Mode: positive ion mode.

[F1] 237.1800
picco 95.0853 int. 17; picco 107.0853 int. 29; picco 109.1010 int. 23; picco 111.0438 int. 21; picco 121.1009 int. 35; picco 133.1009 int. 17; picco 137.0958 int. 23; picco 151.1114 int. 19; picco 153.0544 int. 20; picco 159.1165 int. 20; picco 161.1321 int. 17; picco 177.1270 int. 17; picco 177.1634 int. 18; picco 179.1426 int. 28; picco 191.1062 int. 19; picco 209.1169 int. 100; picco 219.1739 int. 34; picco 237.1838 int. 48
Formula: undetermined. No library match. tR 9.2 min.

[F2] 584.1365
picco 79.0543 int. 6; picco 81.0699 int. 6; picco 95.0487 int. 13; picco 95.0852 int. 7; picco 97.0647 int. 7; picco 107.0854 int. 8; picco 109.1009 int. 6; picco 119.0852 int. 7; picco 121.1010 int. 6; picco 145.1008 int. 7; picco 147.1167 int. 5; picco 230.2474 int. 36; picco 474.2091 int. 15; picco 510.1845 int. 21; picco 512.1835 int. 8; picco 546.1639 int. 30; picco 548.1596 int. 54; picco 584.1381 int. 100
Neutral losses: HCl to 548.1596. Small ions: 147.1167 C11H15+, 145.1008 C11H13+, 121.1010 C9H13+, 119.0852 C9H11+, 109.1009 C8H13+, 107.0854 C8H11+, 97.0647 C6H9O+, 95.0852 C7H11+, 95.0487 C6H7O+, 81.0699 C6H9+, 79.0543 C6H7+. Formula: undetermined. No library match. tR 9.4 min.

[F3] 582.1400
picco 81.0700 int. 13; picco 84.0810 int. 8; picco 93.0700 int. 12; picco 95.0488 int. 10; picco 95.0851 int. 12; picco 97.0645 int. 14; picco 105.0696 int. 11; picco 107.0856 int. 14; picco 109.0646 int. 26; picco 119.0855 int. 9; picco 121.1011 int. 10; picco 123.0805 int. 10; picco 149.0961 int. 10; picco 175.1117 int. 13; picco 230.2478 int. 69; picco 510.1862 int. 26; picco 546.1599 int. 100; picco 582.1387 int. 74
Small ions: 149.0961 C10H13O+, 123.0805 C8H11O+, 121.1011 C9H13+, 119.0855 C9H11+, 109.0646 C7H9O+, 107.0856 C8H11+, 105.0696 C8H9+, 97.0645 C6H9O+, 95.0851 C7H11+, 95.0488 C6H7O+, 93.0700 C7H9+, 84.0810 C5H10N+, 81.0700 C6H9+. Formula: undetermined. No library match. tR 9.5 min.

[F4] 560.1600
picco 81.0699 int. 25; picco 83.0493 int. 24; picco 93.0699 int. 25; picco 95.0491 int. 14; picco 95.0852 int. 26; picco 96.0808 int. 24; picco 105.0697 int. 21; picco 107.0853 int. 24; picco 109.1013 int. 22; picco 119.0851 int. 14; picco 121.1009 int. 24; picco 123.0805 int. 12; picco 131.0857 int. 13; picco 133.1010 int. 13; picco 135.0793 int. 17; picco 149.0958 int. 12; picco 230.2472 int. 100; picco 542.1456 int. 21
Small ions: 149.0958 C10H13O+, 133.1010 C10H13+, 131.0857 C10H11+, 123.0805 C8H11O+, 121.1009 C9H13+, 119.0851 C9H11+, 109.1013 C8H13+, 107.0853 C8H11+, 105.0697 C8H9+, 96.0808 C6H10N+, 95.0852 C7H11+, 95.0491 C6H7O+, 93.0699 C7H9+, 83.0493 C5H7O+, 81.0699 C6H9+. Candidate ion formulas, none certain: C18H35KNO16+ (95% of fragment height). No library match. tR 9.5 min.

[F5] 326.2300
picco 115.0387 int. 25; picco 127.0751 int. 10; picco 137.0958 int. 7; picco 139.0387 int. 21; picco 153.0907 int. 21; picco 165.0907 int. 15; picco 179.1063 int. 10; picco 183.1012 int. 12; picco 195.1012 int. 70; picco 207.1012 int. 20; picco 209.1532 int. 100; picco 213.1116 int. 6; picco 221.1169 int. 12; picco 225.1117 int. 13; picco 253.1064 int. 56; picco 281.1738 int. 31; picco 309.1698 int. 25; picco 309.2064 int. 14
Small ions: 115.0387 C5H7O3+. Formula: undetermined. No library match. tR 10.2 min.

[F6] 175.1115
picco 88.0215 int. 37; picco 91.0541 int. 6 = C7H7+ loss of C5H8O; picco 105.0696 int. 16 = C8H9+ loss of C4H6O; picco 119.0855 int. 22 = C9H11+ loss of C3H4O; picco 121.0643 int. 4 = C8H9O+ loss of C4H6; picco 129.0696 int. 2 = C10H9+ loss of C2H6O; picco 130.0319 int. 27; picco 131.0854 int. 3 = C10H11+ loss of C2H4O; picco 133.0644 int. 7 = C9H9O+ loss of C3H6; picco 133.1008 int. 15 = C10H13+ loss of C2H2O; picco 142.0777 int. 5 = C11H10+•; picco 145.1004 int. 2 = C11H13+ loss of CH2O; picco 147.0801 int. 14 = C10H11O+ loss of C2H4; picco 147.1166 int. 12 = C11H15+ loss of CO; picco 151.9381 int. 7; picco 157.1008 int. 11 = C12H13+ loss of H2O; picco 160.0878 int. 15 = C11H12O+•; picco 175.1112 int. 100 = precursor
Ion formula C12H15O+; adduct and structure open. tR 10.4 min.

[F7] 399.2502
picco 81.0700 int. 6 = C6H9+; picco 83.0855 int. 26 = C6H11+; picco 93.0696 int. 6 = C7H9+; picco 95.0853 int. 9 = C7H11+; picco 98.9838 int. 16 = H4O4P+; picco 101.0959 int. 34 = C6H13O+ (*CCOCCCC); picco 107.0854 int. 8 = C8H11+; picco 109.1010 int. 8 = C8H13+; picco 119.0856 int. 8 = C9H11+; picco 121.1009 int. 6 = C9H13+; picco 124.9997 int. 6 = C2H6O4P+; picco 143.0101 int. 16 = C2H8O5P+; picco 145.1010 int. 7 = C11H13+; picco 147.1167 int. 6 = C11H15+; picco 199.0726 int. 100 = C6H16O5P+; picco 299.1608 int. 38 = C12H28O6P+ (*OP(=O)(OCCOCCCC)OCCOCCCC); picco 350.2403 int. 8; picco 399.2510 int. 37 = precursor
[M+H]+ of C18H39O7P, probably Tri(butoxyethyl)phosphate, CCCCOCCOP(=O)(OCCOCCCC)OCCOCCCC. Class: Organic phosphoric acids and derivatives. tR 10.5 min.
Chance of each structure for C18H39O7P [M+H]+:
- Tri(butoxyethyl)phosphate, CCCCOCCOP(=O)(OCCOCCCC)OCCOCCCC 87%
- not listed 13%

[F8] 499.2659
picco 81.0698 int. 33 = C6H9+; picco 83.0492 int. 28 = C5H7O+; picco 93.0697 int. 31 = C7H9+; picco 95.0856 int. 39 = C7H11+; picco 107.0853 int. 43 = C8H11+; picco 109.0648 int. 27 = C7H9O+; picco 109.1011 int. 46 = C8H13+; picco 119.0854 int. 45 = C9H11+; picco 121.1010 int. 38 = C9H13+; picco 133.1009 int. 31 = C10H13+; picco 145.1010 int. 40 = C11H13+; picco 149.0960 int. 25 = C10H13O+; picco 159.1159 int. 25 = C12H15+; picco 276.1317 int. 100; picco 369.1535 int. 41; picco 404.2298 int. 62; picco 419.2741 int. 40; picco 464.2513 int. 44
Tentative composition C27H40NaO7+. tR 10.5 min.

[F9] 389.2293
picco 81.0697 int. 8 = C6H9+; picco 93.0697 int. 7 = C7H9+; picco 95.0853 int. 8 = C7H11+; picco 107.0853 int. 8 = C8H11+; picco 109.0645 int. 6 = C7H9O+; picco 109.1009 int. 14 = C8H13+; picco 119.0853 int. 9 = C9H11+; picco 121.1010 int. 5 = C9H13+; picco 123.1165 int. 5 = C9H15+; picco 133.1009 int. 7 = C10H13+; picco 145.1008 int. 6 = C11H13+; picco 147.1165 int. 6 = C11H15+; picco 159.1165 int. 6 = C12H15+; picco 163.1115 int. 5 = C11H15O+; picco 333.1663 int. 100 = C17H26NaO5+ loss of C4H8; picco 357.2029 int. 5 = C20H30NaO4+ loss of CH4O; picco 371.2527 int. 6; picco 389.2279 int. 43 = precursor
Ion C21H34NaO5+, likely [M+Na]+ of C21H34O5; structure open. tR 10.7 min.

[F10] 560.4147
picco 87.0440 int. 57 = C4H7O2+; picco 89.0595 int. 62; picco 95.0491 int. 32 = C6H7O+; picco 95.0854 int. 37 = C7H11+; picco 119.0853 int. 33 = C9H11+; picco 121.0645 int. 54 = C8H9O+; picco 121.1009 int. 37 = C9H13+; picco 133.0854 int. 33; picco 135.0803 int. 40 = C9H11O+; picco 145.1008 int. 32 = C11H13+; picco 147.0803 int. 38 = C10H11O+; picco 149.0958 int. 31 = C10H13O+; picco 161.0957 int. 37 = C11H13O+; picco 165.0908 int. 36 = C10H13O2+; picco 233.1897 int. 100 = C16H25O+; picco 277.2166 int. 66 = C18H29O2+; picco 321.2421 int. 35; picco 355.2108 int. 35
Ion C30H58NO8+, likely [M+NH4]+ of C30H54O8; structure open. tR 10.7 min.

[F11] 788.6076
picco 91.0573 int. 2; picco 95.0856 int. 3; picco 97.1010 int. 3; picco 101.0959 int. 12 = C6H13O+; picco 115.0751 int. 3; picco 115.1115 int. 46 = C7H15O+; picco 117.0907 int. 35 = C6H13O2+; picco 159.1378 int. 2; picco 173.1532 int. 100 = C10H21O2+; picco 175.1325 int. 8 = C9H19O3+; picco 184.0743 int. 6; picco 231.1952 int. 12 = C13H27O3+; picco 233.1729 int. 2; picco 299.0614 int. 3; picco 355.0693 int. 3; picco 447.3459 int. 4; picco 526.3444 int. 3; picco 788.6076 int. 3 = precursor
Ion C40H86NO13+, likely [M+NH4]+ of C40H82O13; structure open. Class: Organooxygen compounds. tR 11.3 min.
Chance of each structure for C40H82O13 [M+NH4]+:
- CCCCOCC(C)OCC(C)OCC(C)OCC(C)OCC(C)OCC(C)OCC(C)OCC(C)OCC(C)OCC(C)OCC(C)OCC(C)O 49%
- CCCCOC(C)COC(C)COC(C)COC(C)COC(C)COC(C)COC(C)COC(C)COC(C)COC(C)COC(C)COC(C)CO 15%
- not listed 36%

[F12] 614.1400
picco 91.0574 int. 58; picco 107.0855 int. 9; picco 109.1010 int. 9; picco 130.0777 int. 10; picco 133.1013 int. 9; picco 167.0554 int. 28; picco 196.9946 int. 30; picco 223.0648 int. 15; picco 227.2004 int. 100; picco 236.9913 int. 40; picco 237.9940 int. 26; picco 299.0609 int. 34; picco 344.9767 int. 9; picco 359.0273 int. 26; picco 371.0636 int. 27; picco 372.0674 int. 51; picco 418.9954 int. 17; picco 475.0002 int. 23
Reads as siloxane background ion. This scan alone may not settle the call. tR 11.5 min.

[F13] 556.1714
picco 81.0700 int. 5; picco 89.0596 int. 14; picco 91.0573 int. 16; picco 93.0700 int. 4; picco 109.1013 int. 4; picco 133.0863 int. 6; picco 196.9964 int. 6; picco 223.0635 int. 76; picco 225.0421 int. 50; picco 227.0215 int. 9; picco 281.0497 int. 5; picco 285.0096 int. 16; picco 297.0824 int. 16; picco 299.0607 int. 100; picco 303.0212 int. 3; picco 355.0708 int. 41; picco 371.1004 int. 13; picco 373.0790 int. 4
Reads as siloxane background ion. tR 11.6 min.

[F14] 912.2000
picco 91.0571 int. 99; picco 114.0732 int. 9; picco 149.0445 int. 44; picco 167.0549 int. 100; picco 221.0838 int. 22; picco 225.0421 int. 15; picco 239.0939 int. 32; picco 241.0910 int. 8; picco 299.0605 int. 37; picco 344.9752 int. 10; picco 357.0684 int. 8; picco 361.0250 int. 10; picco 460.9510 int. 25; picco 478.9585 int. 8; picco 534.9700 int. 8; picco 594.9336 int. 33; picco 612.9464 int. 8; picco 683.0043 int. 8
Reads as siloxane background ion. tR 12.4 min.

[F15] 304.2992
picco 80.0496 int. 16 = C5H6N+; picco 91.0542 int. 3 = C7H7+; picco 113.0596 int. 18; picco 212.2372 int. 2 = C14H30N+ loss of C7H8; picco 304.2990 int. 100 = precursor
Tentative composition C21H38N+. Class: Pyridines and derivatives. tR 12.7 min.

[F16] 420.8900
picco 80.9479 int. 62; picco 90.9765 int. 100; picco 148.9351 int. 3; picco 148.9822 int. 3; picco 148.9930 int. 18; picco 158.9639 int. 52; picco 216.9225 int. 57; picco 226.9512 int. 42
Reads as inorganic or metal-containing ion. tR 13.1 min.
